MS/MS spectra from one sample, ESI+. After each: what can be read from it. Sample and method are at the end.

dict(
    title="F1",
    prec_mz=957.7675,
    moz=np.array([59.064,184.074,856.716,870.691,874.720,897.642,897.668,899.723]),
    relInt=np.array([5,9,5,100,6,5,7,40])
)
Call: Tentative composition C61H101N2O6+. Another ion of the same compound would help confirm this. (p = 0.68). Retention time: 9.6 min.
Fragment ions: 856.716 C57H94NO4+ | 899.723 C58H95N2O5+ loss of C3H6O

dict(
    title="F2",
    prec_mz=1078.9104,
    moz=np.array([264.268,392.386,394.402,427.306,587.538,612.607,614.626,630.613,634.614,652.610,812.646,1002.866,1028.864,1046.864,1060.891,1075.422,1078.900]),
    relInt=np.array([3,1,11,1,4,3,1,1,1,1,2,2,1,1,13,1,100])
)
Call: Tentative composition C65H124NO10+. This scan alone may not settle the call. (p = 0.52). Retention time: 9.6 min.
Candidates for C65H123NO10 [M+H]+, with the chance of each: CCCCCCC=CCCCCCCCCCC(=O)OC1C(OCC(NC(=O)C(O)CCCCCCCCCCCCCCCCCCCCCC)C(O)C=CCCCCCCCCCCCC)OC(CO)C(O)C1O: 0.10 | none of these: 0.90
Fragment ions: 264.268 C18H34N+ | 392.386 C26H50NO+ | 427.306 C24H43O6+ | 612.607 C42H78NO+ | 614.626 C42H80NO+ | 634.614 C41H80NO3+ | 1002.866 C62H116NO8+ loss of C3H8O2 | 1060.891 C65H120O10+•

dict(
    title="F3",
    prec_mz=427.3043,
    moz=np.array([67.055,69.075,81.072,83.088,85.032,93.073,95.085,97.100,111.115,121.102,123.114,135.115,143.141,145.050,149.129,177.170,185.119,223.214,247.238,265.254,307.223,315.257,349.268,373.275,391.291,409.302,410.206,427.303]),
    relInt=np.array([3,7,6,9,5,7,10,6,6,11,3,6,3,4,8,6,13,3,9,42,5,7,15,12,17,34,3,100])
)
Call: Mass differences fit 3 H2O to 373.275, C6H10O5 to 265.254. Fragments with one fitting formula: 121.102 C9H13+, 95.085 C7H11+, 67.055 C5H7+. No formula scored well. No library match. Retention time: 9.7 min.

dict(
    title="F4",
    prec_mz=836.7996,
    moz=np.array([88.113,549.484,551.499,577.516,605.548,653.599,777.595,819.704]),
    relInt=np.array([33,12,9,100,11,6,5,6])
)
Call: Tentative composition C53H106NO5+. Retention time: 9.8 min.

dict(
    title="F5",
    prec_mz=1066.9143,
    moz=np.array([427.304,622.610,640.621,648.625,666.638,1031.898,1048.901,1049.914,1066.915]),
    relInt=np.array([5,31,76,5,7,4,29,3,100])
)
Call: Tentatively CCCCCCCCCCCC=CC(O)C(COC1OC(CO)C(O)C(O)C1OC(=O)CCCCCCCCCCCCCCC)NC(=O)C(O)CCCCCCCCCCCCCCCCCCCCCCCC or a related isomer (C64H123NO10, [M+H]+). Class: Sphingolipids. (p = 0.52). Retention time: 9.8 min.
Fragment ions: 427.304 C24H43O6+ | 622.610 C40H80NO3+ | 640.621 C40H82NO4+ | 648.625 C42H82NO3+ | 666.638 C42H84NO4+ | 1066.915 precursor

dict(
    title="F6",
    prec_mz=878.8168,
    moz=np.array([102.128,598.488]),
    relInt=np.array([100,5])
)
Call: Tentative composition C55H108NO6+. This scan alone may not settle the call. (p = 0.81). Retention time: 10.0 min.

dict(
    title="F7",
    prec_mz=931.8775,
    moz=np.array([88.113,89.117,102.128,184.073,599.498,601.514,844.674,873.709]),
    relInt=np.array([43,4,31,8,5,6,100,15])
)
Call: Fragments with one fitting formula: 102.128 C6H16N+, 88.113 C5H14N+. No formula scored well. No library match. Retention time: 10.2 min.

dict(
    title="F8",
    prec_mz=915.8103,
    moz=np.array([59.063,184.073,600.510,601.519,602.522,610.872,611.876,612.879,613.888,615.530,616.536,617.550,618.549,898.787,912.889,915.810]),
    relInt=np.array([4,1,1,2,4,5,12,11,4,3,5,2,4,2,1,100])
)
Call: Tentative composition C57H107N2O6+. Another ion of the same compound would help confirm this. Retention time: 10.4 min.

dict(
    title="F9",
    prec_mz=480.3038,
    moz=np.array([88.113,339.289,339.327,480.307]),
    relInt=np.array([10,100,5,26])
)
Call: Ion C23H47NO7P+, likely [M+H]+ of C23H46NO7P; structure open. Class: Glycerophospholipids. (p = 0.98). Retention time: 10.5 min.
Fragment ions: 88.113 C5H14N+ | 339.289 C21H39O3+ | 339.327 C22H43O2+ | 480.307 precursor

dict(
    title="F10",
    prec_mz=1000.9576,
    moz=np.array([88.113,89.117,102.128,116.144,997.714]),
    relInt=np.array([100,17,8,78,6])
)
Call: Fragments with one fitting formula: 116.144 C7H18N+, 102.128 C6H16N+, 88.113 C5H14N+. No formula scored well. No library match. Retention time: 10.6 min.

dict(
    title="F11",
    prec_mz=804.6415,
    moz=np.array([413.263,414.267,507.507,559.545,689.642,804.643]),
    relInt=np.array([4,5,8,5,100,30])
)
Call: Tentative composition C45H91NO8P+. (p = 0.54). Retention time: 10.9 min.
Fragment ions: 559.545 C38H71O2+ | 804.643 precursor

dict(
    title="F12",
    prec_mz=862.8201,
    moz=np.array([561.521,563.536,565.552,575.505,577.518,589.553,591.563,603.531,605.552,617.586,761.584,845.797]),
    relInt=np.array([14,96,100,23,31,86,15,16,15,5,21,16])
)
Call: Composition C55H108NO5+; not identified further. Class: Glycerolipids. (p = 1.00). Retention time: 11.0 min.
Fragment ions: 561.521 C37H69O3+ | 563.536 C37H71O3+ | 577.518 C37H69O4+ | 589.553 C39H73O3+ | 605.552 C39H73O4+ | 617.586 C41H77O3+ | 845.797 C55H105O5+ loss of NH3

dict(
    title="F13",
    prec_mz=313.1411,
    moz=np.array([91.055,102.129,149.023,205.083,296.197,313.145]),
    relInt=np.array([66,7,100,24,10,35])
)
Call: Fragments with one fitting formula: 102.129 C6H16N+, 91.055 C7H7+. Commonly read as 91.055 (benzyl or tropylium), though other structures fit. No formula scored well. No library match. Retention time: 11.1 min.

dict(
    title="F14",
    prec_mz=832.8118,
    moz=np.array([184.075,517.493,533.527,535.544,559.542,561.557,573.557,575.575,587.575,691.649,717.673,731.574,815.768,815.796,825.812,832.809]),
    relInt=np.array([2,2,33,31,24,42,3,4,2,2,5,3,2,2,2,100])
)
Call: Tentative composition C54H106NO4+. (p = 0.53). Retention time: 11.1 min.
Fragment ions: 533.527 C36H69O2+ | 535.544 C36H71O2+ | 559.542 C38H71O2+ | 561.557 C38H73O2+ | 575.575 C39H75O2+ | 587.575 C40H75O2+ | 717.673 C47H89O4+ | 832.809 precursor

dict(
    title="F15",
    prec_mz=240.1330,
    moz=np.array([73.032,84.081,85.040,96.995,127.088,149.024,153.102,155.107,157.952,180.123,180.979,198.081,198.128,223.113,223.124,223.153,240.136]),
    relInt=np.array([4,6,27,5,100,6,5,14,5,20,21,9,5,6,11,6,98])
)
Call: Fragments with one fitting formula: 127.088 C6H11N2O+, 85.040 C3H5N2O+, 84.081 C5H10N+. Candidate ion formulas, none certain: C11H18N3O3+ (41% of fragment height). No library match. Retention time: 11.2 min.

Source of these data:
Sample origin: Mus musculus
Health: control
Enos background: +/+
Genotype: db/m
Material: sciatic nerve
Data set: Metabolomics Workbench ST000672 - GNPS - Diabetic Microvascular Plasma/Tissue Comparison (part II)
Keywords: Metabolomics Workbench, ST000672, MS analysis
